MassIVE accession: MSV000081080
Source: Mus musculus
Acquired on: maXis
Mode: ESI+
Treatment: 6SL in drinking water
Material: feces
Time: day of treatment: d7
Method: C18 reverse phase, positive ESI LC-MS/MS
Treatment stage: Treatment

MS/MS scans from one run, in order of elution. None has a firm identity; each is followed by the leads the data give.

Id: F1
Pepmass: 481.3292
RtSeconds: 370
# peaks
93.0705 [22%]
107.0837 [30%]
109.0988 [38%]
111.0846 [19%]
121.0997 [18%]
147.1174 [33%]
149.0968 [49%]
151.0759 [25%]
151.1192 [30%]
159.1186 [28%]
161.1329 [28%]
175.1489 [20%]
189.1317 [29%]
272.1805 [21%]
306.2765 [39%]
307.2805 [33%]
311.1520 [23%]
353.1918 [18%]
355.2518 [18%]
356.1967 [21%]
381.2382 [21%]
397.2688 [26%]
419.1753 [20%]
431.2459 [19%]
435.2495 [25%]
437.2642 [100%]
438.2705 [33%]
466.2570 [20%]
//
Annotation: By mass alone: 161.1329 C12H17+, 149.0968 C10H13O+, 147.1174 C11H15+, 93.0705 C7H9+. No formula scored well. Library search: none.

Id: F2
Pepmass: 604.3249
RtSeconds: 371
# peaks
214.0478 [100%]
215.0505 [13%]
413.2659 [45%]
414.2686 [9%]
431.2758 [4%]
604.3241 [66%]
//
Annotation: Tentative composition C34H47NNaO7+.
Chance of each structure for C34H47NO7 [M+Na]+: CC(CCC(=O)O)C1CCC2C3C(O)CC4CC(OC(=O)CC5C(=O)Nc6ccccc65)CCC4(C)C3CC(O)C12C (in silico) 23%; not listed 77%
Assigned peaks: 214.0478 C10H9NNaO3+; 604.3241 precursor

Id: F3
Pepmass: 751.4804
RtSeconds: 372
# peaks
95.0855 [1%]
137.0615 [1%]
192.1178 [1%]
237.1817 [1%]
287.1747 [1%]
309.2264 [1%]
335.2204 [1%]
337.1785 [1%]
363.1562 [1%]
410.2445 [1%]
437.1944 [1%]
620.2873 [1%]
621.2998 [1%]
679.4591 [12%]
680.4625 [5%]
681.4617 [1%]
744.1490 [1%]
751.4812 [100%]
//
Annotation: Tentative composition C36H72NaO14+. This ion alone may not settle the call.
Assigned peaks: 95.0855 C7H11+; 237.1817 C13H26NaO2+; 309.2264 C15H33O6+; 751.4812 precursor

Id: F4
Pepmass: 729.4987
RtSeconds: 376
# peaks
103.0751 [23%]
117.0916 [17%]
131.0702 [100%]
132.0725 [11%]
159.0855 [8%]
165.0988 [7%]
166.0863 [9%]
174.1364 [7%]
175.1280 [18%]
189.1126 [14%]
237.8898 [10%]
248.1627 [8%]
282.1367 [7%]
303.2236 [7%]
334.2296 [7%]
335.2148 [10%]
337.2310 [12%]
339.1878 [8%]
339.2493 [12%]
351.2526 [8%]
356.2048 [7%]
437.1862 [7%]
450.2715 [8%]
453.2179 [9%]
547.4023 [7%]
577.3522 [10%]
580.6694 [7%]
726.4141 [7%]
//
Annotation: Tentative composition C36H73O14+. This scan alone may not settle the call.
Chance of each structure for C36H72O14 [M+H]+: CC(O)COC(C)COC(C)COC(C)COC(C)COC(C)COC(C)COC(C)COC(C)COC(C)COC(C)COCCC(=O)O 15%; not listed 85%
Assigned peaks: 103.0751 C5H11O2+; 117.0916 C6H13O2+; 131.0702 C6H11O3+; 189.1126 C9H17O4+; 351.2526 C21H35O4+; 437.1862 C15H33O14+

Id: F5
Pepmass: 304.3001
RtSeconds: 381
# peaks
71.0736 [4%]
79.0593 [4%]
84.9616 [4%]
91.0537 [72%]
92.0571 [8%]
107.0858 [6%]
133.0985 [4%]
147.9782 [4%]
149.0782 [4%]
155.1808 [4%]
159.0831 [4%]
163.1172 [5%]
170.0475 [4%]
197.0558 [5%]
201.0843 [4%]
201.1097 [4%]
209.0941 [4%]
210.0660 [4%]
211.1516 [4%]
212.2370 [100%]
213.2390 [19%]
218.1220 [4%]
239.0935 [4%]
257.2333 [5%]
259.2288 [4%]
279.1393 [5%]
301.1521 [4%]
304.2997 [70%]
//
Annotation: The ion is C21H38N+. Class: Benzene and substituted derivatives. This scan alone may not settle the call.
Assigned peaks: 91.0537 C7H7+; 107.0858 C8H11+; 212.2370 C14H30N+; 304.2997 precursor

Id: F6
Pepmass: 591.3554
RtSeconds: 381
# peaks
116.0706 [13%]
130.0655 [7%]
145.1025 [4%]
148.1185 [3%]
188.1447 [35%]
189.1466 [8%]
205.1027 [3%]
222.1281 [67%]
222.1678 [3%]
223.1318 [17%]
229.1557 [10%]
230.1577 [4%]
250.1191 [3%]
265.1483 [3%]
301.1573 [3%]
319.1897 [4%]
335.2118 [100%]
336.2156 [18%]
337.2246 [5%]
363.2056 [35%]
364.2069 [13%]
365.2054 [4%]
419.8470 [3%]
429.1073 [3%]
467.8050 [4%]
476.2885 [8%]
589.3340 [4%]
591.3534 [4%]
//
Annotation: Tentative composition C34H47N4O5+.
Assigned peaks: 116.0706 C5H10NO2+; 130.0655 C9H8N+; 222.1281 C16H16N+; 229.1557 C11H21N2O3+; 335.2118 C22H27N2O+; 363.2056 C23H27N2O2+; 476.2885 C29H38N3O3+; 591.3534 precursor

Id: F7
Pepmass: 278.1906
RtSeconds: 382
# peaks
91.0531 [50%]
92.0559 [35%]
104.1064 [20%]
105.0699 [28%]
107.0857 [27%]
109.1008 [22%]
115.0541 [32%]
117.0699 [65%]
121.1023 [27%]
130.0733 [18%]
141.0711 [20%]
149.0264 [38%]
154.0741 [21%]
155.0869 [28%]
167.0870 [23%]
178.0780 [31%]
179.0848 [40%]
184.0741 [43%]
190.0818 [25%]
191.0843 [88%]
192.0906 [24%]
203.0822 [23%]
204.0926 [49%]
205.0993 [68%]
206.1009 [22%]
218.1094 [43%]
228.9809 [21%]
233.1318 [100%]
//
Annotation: Losses from the precursor: C2H7N to 233.1318. By mass alone: 117.0699 C9H9+, 115.0541 C9H7+, 107.0857 C8H11+, 105.0699 C8H9+, 104.1064 C5H14NO+. Possible markers: 104.1064 (choline). No formula scored well. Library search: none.

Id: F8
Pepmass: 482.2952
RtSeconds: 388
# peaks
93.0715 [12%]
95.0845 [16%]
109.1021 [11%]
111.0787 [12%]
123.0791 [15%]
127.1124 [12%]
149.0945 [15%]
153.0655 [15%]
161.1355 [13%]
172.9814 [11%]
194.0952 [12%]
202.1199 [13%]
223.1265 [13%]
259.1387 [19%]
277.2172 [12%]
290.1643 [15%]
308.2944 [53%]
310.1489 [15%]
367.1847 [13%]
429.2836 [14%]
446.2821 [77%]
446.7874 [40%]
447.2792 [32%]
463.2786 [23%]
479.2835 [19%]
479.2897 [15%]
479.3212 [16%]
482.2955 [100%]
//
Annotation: By mass alone: 127.1124 C8H15O+, 109.1021 C8H13+. No formula scored well. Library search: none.

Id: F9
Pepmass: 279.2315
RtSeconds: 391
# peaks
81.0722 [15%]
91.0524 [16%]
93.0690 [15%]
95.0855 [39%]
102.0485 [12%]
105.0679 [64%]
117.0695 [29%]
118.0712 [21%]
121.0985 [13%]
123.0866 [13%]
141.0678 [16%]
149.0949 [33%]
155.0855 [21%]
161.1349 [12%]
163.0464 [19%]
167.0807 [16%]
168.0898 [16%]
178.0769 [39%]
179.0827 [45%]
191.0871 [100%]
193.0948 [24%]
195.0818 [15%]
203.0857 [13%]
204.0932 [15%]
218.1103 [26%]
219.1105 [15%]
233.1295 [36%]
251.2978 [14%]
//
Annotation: Tentative composition C18H31O2+. Much of the strong signal is not assigned to this ion.

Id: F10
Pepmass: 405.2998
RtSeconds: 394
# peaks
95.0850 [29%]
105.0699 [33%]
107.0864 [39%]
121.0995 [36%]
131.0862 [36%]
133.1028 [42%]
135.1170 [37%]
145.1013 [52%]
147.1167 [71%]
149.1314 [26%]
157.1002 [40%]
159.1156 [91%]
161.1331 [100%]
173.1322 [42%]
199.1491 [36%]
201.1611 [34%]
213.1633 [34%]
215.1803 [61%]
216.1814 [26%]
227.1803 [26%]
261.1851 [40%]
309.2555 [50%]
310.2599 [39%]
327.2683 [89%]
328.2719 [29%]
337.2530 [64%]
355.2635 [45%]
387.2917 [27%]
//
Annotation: [M+H]+ of C25H40O4; probably COC(=O)CCC(C)C1CCC2C3CC(=O)C4CC(O)CCC4(C)C3CCC12C or a near isomer. Class: Steroids and steroid derivatives.
Chance of each structure for C25H40O4 [M+H]+: COC(=O)CCC(C)C1CCC2C3C(=O)CC4CC(O)CCC4(C)C3CCC12C 24%; COC(=O)CCC(C)C1CCC2C3CC(=O)C4CC(O)CCC4(C)C3CCC12C 8%; not listed 68%
Assigned peaks: 95.0850 C7H11+; 105.0699 C8H9+; 107.0864 C8H11+; 131.0862 C10H11+; 135.1170 C10H15+; 145.1013 C11H13+; 147.1167 C11H15+; 149.1314 C11H17+; 157.1002 C12H13+; 159.1156 C12H15+; 161.1331 C12H17+; 173.1322 C13H17+; 199.1491 C15H19+; 213.1633 C16H21+; 215.1803 C16H23+; 227.1803 C17H23+; 261.1851 C17H25O2+; 309.2555 C23H33+; 327.2683 C23H35O+; 337.2530 C24H33O+; 355.2635 C24H35O2+; 387.2917 C25H39O3+

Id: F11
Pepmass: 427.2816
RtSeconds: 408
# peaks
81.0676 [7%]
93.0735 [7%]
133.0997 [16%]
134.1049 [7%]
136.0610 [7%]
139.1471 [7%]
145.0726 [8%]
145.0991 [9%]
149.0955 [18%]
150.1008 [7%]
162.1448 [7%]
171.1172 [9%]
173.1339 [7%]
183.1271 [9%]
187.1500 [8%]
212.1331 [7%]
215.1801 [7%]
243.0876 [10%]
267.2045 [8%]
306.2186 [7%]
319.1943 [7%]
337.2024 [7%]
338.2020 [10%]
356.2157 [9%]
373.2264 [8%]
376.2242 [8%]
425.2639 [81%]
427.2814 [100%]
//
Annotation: The ion is C25H40NaO4+. This ion alone may not settle the call.

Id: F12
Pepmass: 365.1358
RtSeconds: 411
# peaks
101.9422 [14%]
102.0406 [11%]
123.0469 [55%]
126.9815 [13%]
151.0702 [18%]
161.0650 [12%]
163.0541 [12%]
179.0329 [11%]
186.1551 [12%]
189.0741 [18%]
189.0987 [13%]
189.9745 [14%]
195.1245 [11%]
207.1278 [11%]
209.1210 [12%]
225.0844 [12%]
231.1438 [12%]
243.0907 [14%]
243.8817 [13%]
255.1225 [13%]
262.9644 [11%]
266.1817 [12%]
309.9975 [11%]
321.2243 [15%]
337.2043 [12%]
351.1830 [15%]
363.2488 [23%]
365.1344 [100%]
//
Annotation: No formula scored well. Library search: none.

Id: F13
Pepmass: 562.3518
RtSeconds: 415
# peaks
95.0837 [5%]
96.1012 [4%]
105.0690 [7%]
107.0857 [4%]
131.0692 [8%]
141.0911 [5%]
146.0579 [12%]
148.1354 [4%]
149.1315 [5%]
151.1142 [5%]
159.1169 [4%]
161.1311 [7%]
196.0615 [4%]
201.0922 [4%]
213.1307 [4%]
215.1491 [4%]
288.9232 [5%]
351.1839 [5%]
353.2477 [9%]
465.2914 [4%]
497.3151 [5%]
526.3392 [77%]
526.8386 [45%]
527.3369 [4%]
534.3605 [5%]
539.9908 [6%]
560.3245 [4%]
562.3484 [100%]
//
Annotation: By mass alone: 159.1169 C12H15+, 107.0857 C8H11+. No formula scored well. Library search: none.

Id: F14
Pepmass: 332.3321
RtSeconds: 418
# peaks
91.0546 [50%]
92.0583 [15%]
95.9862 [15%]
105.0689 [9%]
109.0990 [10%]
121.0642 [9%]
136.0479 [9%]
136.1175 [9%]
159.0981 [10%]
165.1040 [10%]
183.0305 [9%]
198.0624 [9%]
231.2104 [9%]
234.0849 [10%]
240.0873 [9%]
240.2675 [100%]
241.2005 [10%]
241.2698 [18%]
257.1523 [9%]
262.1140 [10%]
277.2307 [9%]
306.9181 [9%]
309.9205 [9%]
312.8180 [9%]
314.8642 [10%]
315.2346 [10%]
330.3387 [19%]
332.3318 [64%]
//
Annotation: Tentatively Benzyl-dimethyl-tetradecylammonium, CCCCCCCCCCCCCC[N+](C)(C)Cc1ccccc1 or a related isomer (C23H42N, [M]+). Class: Benzene and substituted derivatives.
Chance of each structure: Benzyl-dimethyl-tetradecylammonium, CCCCCCCCCCCCCC[N+](C)(C)Cc1ccccc1 as [M]+ 58%; N-benzylhexadecan-1-amine, CCCCCCCCCCCCCCCCNCc1ccccc1 as [M+H]+ 6%; Piptamine(antibiotic), CCCCCCCCCCCCCCCN(C)Cc1ccccc1 as [M+H]+ 6%; not listed 30%
Assigned peaks: 91.0546 C7H7+; 105.0689 C8H9+; 231.2104 C17H27+; 240.2675 C16H34N+; 332.3318 precursor

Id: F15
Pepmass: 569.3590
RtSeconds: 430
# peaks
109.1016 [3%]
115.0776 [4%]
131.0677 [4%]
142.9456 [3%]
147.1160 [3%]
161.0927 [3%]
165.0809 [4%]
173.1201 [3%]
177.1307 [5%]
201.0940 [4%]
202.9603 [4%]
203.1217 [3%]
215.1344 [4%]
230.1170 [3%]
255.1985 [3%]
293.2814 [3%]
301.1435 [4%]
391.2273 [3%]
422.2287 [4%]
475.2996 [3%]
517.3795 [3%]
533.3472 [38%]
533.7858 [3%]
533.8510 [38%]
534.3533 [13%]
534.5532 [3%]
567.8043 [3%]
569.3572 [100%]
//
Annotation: By mass alone: 109.1016 C8H13+. No formula scored well. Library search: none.

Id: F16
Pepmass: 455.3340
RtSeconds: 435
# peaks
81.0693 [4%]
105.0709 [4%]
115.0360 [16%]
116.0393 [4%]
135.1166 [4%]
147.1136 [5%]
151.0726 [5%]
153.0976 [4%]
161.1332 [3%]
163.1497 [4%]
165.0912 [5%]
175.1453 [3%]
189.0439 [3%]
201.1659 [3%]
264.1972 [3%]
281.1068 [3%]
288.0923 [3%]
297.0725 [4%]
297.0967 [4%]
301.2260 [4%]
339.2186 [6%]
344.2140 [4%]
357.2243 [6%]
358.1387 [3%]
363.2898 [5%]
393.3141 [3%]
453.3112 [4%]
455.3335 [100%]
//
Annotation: Tentative composition C24H48NaO6+.

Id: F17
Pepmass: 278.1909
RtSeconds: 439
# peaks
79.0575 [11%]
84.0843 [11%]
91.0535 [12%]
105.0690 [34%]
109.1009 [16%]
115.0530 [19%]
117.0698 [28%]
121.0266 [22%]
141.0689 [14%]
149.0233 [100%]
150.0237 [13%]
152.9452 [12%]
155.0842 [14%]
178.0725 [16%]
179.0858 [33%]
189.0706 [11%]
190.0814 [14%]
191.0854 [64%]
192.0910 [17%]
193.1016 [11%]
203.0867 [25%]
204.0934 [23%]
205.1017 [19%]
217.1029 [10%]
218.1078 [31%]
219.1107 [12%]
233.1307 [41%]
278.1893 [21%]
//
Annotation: The ion is C20H24N+.
Assigned peaks: 91.0535 C7H7+; 105.0690 C8H9+; 109.1009 C8H13+; 115.0530 C9H7+; 117.0698 C9H9+; 141.0689 C11H9+; 155.0842 C12H11+; 179.0858 C14H11+; 191.0854 C15H11+; 193.1016 C15H13+; 204.0934 C16H12+•; 205.1017 C16H13+; 218.1078 C17H14+•; 233.1307 C18H17+; 278.1893 precursor

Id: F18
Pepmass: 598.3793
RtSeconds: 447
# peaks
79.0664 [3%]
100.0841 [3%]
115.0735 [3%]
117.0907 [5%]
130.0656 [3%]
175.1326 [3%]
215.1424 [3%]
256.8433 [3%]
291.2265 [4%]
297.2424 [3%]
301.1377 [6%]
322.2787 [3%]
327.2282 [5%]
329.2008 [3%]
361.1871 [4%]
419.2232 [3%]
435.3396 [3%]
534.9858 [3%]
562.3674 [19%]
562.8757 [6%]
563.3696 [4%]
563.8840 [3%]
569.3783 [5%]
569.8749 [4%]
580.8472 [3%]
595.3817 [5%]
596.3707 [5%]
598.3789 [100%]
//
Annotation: By mass alone: 130.0656 C9H8N+. No formula scored well. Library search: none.

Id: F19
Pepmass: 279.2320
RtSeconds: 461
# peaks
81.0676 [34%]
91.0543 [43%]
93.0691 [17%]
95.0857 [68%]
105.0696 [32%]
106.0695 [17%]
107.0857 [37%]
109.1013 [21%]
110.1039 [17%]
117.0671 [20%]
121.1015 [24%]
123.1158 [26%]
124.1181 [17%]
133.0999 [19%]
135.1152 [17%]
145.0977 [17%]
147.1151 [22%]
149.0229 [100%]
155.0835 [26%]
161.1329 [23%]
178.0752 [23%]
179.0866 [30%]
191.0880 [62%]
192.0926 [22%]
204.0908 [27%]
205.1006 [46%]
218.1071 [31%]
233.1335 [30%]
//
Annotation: The ion is C18H31O2+. Much of the strong signal is not assigned to this ion.
